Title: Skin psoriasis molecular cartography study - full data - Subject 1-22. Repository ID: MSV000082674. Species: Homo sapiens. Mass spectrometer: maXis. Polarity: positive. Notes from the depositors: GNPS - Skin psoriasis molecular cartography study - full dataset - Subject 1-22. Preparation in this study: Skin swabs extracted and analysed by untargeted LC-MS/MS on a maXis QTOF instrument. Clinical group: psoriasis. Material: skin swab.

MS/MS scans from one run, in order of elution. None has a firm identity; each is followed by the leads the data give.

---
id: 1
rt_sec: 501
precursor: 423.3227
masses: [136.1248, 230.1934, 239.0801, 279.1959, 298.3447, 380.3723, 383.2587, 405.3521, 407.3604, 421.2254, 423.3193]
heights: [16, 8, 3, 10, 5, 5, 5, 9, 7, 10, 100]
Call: Ion formula probably C27H44NaO2+. Another ion of the same compound would help confirm this.

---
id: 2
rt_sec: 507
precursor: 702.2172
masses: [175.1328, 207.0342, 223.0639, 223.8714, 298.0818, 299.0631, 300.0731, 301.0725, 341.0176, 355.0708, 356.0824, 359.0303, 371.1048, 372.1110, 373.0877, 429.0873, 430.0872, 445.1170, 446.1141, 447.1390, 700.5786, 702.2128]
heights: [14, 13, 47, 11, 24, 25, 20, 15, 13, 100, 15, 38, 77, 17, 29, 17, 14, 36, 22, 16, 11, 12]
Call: Likely siloxane background ion. A better scan would help confirm this. Estimated probability 0.93.

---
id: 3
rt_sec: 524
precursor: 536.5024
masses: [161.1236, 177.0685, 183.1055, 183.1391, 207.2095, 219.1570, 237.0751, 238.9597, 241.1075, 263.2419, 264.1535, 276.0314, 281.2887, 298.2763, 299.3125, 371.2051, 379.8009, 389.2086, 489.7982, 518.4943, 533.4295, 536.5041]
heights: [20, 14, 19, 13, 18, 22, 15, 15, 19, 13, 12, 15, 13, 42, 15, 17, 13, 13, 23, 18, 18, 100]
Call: Ion formula probably C34H66NO3+.

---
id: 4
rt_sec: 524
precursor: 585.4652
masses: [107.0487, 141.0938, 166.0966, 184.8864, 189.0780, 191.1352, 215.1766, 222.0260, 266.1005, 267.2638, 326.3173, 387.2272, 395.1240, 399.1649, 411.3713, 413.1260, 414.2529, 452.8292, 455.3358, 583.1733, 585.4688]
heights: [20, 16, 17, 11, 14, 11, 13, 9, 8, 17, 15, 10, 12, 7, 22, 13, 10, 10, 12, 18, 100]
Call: Ion formula probably C32H66NaO7+. Another ion of the same compound would help confirm this.

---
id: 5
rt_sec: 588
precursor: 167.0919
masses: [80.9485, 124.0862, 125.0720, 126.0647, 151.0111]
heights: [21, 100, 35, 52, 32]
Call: Mass differences fit HNCO to 124.0862. Fragments with one fitting formula: 125.0720 C6H9N2O+. No confident formula. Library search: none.

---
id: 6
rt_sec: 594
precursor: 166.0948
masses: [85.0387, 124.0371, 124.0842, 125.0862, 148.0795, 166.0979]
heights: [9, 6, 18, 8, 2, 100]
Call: Mass differences fit C2H2O to 124.0842. Fragments with one fitting formula: 85.0387 C3H5N2O+. No confident formula. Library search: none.
